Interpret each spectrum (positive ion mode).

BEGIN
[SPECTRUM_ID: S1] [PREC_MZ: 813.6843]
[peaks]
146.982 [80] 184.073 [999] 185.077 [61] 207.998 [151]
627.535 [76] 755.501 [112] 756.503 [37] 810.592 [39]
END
Lipid SM 42:2;O2 (C47H93N2O6P, [M+H]+); chains and positions are not fixed. This scan alone may not settle the call. RT 553 s.

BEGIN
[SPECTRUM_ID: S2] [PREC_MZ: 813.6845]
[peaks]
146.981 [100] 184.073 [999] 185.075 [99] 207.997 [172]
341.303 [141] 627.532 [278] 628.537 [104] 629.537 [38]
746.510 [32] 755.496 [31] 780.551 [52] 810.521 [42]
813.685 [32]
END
Best ion formula, uncertain: C47H94N2O6P+. This spectrum alone may not be enough to confirm it. RT 479 s.

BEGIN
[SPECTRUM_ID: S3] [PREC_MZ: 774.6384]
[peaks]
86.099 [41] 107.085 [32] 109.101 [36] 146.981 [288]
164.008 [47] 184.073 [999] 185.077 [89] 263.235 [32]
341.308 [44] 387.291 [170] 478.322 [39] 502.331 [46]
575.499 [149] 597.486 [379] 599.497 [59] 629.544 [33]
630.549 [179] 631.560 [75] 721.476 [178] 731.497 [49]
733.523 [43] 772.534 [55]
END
Ion C44H89NO7P+, likely [M+H]+ of C44H88NO7P; structure open. Likely class: Glycerophospholipids. This scan alone may not settle the call. RT 523 s.
Peaks: 597.486 C32H70O7P+

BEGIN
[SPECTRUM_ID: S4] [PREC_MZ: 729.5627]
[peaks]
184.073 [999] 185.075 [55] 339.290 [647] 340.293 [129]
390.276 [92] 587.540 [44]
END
The ion is C41H79NO7P+. Likely class: Glycerophospholipids. The selected precursor is its M+1 isotope peak. RT 538 s.

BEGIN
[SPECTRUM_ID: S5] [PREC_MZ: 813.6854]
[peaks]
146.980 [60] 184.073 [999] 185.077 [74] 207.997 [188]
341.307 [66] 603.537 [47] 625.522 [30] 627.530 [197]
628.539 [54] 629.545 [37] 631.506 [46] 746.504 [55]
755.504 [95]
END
Ion C47H94N2O6P+, likely [M+H]+ of C47H93N2O6P; structure open. Likely class: Sphingolipids. RT 512 s.
Peaks: 631.506 C36H72O6P+

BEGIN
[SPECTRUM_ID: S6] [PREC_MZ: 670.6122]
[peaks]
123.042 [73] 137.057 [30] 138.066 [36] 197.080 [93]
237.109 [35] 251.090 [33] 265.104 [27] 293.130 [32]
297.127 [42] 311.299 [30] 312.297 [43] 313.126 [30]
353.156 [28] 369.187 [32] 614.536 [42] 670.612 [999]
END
The ion is C42H81NNaO3+. This ion alone may not settle the call. RT 658 s.

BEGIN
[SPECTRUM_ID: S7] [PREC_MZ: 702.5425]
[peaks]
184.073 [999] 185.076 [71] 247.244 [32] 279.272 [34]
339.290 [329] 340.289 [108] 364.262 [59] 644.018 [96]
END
Best ion formula, uncertain: C39H77NO7P+. Likely class: Glycerophospholipids. RT 444 s.
Peaks: 339.290 C21H39O3+

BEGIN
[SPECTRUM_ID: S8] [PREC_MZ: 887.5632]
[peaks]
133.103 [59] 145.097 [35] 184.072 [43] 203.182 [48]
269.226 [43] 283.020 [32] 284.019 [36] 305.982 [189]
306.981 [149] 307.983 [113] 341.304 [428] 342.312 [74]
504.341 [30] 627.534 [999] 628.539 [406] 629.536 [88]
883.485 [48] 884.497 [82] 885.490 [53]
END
Ion C45H85NaO13P+, likely [M+Na]+ of C45H85O13P; structure open. Likely class: Glycerophospholipids. This scan alone may not settle the call. RT 630 s.
Peaks: 269.226 C20H29+ | 341.304 C21H41O3+

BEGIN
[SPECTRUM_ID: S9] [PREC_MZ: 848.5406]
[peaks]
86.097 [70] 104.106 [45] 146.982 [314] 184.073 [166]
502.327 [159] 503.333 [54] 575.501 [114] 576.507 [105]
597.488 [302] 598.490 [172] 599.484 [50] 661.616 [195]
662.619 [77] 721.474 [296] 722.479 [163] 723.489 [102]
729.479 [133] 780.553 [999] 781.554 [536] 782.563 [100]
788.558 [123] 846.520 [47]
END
Best ion formula, uncertain: C45H80NNaO10P+. This ion alone may not settle the call. RT 521 s.
Peaks: 86.097 C5H12N+ | 146.982 C2H5NaO4P+ | 502.327 C24H50NNaO6P+ | 575.501 C35H68NaO4+ | 597.488 C39H65O4+ | 599.484 C42H63O2+

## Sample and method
Instrument: maXis
Run details: a blank or control run
Study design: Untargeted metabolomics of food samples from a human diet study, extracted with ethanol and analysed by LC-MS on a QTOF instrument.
Method: C18 RP-UPLC, Bruker maXis Impact QTOF
Material: food
Extract: ethanol
Study: ONR - Human Diet - QTOF
